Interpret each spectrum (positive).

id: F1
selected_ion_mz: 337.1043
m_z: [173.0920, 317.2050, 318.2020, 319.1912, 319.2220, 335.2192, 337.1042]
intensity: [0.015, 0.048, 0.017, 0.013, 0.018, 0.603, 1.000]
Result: Ion formula probably C18H18NaO5+. This ion alone may not settle the call. RT 5.3 min.

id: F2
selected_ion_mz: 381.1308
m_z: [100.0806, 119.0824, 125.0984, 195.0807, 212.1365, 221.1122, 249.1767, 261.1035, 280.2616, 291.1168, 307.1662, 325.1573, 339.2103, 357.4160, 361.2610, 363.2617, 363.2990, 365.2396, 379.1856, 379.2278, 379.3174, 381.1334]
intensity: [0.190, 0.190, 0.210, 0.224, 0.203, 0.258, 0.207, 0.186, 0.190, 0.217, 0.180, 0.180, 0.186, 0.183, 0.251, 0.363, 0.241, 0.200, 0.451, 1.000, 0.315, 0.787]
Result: Ion formula probably C20H22NaO6+. This ion alone may not settle the call. Much of the strong signal is not assigned to this ion. RT 5.5 min.

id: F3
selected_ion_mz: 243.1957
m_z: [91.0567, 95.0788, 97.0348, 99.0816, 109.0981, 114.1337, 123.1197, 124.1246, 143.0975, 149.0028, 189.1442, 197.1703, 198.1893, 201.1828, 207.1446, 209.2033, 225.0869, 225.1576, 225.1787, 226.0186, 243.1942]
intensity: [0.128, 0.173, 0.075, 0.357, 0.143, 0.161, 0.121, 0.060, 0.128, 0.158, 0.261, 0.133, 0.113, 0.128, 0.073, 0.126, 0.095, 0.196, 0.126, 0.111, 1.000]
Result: Ion formula probably C14H27O3+. This scan alone may not settle the call. Much of the strong signal is not assigned to this ion. RT 5.3 min.

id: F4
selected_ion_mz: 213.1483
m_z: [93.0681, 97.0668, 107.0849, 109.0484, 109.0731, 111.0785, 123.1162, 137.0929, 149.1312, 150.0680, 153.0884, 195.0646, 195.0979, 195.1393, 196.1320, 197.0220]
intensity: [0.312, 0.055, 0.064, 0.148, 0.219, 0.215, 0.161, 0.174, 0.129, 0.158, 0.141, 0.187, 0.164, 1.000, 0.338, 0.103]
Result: Ion formula probably C12H21O3+. RT 5.4 min.

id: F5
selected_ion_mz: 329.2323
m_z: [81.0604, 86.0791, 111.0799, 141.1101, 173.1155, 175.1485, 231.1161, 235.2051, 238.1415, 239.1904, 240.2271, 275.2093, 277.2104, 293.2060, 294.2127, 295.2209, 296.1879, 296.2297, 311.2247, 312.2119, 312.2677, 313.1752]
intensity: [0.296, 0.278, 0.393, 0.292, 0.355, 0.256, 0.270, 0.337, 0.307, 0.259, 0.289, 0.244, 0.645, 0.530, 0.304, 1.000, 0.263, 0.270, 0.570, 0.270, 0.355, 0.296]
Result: Ion formula probably C18H33O5+. This scan alone may not settle the call. Much of the strong signal is not assigned to this ion. RT 5.4 min.

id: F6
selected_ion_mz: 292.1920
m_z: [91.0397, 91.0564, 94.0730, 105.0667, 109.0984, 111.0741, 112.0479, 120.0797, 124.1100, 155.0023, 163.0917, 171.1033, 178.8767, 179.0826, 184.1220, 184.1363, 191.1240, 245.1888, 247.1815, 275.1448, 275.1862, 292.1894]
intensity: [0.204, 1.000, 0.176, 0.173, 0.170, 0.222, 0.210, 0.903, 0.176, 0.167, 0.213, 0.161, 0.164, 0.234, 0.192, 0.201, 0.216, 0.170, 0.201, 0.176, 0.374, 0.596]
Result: Ion formula probably C17H26NO3+. This scan alone may not settle the call. Much of the strong signal is not assigned to this ion. RT 5.2 min.

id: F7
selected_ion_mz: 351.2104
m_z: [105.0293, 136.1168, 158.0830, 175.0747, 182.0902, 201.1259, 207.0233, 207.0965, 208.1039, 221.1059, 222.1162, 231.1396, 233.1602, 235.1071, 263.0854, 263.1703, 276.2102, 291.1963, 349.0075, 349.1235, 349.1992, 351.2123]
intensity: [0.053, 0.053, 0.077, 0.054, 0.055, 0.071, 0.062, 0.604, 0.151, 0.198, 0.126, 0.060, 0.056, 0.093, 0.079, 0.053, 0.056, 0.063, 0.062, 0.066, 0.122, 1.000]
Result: Ion formula probably C18H32NaO5+. This ion alone may not settle the call. RT 5.3 min.

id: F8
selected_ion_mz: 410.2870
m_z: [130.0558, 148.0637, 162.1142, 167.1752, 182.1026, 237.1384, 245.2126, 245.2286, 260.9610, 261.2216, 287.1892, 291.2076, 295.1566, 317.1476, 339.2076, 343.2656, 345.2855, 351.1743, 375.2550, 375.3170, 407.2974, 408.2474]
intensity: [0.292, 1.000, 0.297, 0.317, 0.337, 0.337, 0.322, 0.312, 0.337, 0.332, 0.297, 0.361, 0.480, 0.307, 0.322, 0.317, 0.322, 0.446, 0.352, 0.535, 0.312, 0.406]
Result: Ion formula C23H40NO5+; adduct and structure open. This scan alone may not settle the call. Much of the strong signal is not assigned to this ion. RT 5.3 min.

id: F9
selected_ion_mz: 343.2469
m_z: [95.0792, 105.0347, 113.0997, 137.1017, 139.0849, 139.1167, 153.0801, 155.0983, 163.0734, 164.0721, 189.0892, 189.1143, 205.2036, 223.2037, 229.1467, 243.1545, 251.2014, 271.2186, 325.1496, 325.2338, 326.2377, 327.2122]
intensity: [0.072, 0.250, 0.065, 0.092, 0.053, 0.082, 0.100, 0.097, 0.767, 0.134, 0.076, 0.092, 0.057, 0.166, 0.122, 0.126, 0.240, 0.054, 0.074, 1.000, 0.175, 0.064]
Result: Ion formula probably C19H35O5+. The call may need more than this one scan. RT 5.3 min.

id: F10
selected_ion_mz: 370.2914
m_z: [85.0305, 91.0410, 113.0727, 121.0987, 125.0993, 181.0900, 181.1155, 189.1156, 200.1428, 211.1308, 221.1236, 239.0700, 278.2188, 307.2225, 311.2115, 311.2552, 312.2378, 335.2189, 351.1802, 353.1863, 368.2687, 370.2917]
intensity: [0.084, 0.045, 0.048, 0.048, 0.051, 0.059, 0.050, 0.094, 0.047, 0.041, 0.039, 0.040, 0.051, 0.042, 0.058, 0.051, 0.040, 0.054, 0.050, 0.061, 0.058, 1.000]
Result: Ion formula probably C21H40NO4+. This scan alone may not settle the call. RT 5.2 min.

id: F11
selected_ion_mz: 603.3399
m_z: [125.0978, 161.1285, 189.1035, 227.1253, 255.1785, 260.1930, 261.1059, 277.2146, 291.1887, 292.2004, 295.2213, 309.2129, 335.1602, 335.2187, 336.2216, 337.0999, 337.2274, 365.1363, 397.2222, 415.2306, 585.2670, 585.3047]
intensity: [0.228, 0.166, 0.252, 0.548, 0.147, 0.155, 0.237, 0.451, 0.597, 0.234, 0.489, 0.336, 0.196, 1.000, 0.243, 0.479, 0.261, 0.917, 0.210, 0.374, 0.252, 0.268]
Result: Ion formula C30H51O12+; adduct and structure open. This scan alone may not settle the call. Much of the strong signal is not assigned to this ion. RT 5.3 min.

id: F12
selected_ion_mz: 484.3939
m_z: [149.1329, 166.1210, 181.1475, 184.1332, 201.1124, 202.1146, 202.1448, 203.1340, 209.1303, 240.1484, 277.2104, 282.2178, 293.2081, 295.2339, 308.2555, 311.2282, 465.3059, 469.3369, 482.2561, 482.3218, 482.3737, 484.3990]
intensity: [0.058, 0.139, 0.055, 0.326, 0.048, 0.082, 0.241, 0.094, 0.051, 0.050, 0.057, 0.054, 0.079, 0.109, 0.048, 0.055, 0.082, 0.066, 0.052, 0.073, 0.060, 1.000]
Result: Ion formula probably C28H54NO5+. This scan alone may not settle the call. RT 5.3 min.

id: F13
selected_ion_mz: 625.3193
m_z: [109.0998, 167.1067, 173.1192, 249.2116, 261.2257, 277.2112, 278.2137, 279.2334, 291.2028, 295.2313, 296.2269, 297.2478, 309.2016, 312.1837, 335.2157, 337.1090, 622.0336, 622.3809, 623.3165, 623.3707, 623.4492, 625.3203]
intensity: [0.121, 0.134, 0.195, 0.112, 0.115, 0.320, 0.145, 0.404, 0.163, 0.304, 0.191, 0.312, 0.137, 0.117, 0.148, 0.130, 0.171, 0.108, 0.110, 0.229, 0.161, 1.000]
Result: Ion formula probably C30H50NaO12+. RT 5.3 min.
Peak formulas, by exact mass: 167.1067 C10H15O2+; 173.1192 C9H17O3+; 277.2112 C16H30NaO2+; 279.2334 C18H31O2+; 309.2016 C16H30NaO4+; 335.2157 C18H32NaO4+; 625.3203 C30H50NaO12+ precursor

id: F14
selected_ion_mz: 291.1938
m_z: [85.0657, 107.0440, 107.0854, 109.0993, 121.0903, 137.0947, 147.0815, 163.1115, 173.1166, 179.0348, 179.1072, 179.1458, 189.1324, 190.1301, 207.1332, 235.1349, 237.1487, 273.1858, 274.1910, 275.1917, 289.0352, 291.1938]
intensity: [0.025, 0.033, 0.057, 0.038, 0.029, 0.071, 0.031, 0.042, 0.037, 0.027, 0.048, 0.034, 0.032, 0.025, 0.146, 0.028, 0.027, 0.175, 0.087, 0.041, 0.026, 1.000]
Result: Ion formula probably C18H27O3+. Estimated probability 0.85. RT 5.3 min.
Peak formulas, by exact mass: 85.0657 C5H9O+; 107.0854 C8H11+; 137.0947 C9H13O+; 147.0815 C10H11O+; 163.1115 C11H15O+; 173.1166 C9H17O3+; 179.1072 C11H15O2+; 235.1349 C14H19O3+ (C4H8 lost); 237.1487 C14H21O3+ (C4H6 lost); 273.1858 C18H25O2+ (H2O lost); 291.1938 C18H27O3+ precursor

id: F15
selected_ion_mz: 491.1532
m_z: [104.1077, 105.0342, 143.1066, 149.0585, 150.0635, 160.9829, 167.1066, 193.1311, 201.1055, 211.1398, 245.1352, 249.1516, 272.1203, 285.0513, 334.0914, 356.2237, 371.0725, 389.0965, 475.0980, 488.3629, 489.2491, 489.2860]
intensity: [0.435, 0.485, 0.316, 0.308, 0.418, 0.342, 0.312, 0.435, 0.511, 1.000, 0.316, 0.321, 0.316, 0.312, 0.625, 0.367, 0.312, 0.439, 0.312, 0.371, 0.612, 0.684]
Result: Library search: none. No formula scored well. Fragments with one fitting formula: 104.1077 C5H14NO+. RT 5.5 min.

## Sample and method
Sample origin: Homo sapiens
MS platform: maXis
Run details: treatment: decomposition of donor body outdoors; clinical group: deceased; material: skin swab; extract: 80% methanol; method: reverse phase C18, positive ESI, maXis II
Data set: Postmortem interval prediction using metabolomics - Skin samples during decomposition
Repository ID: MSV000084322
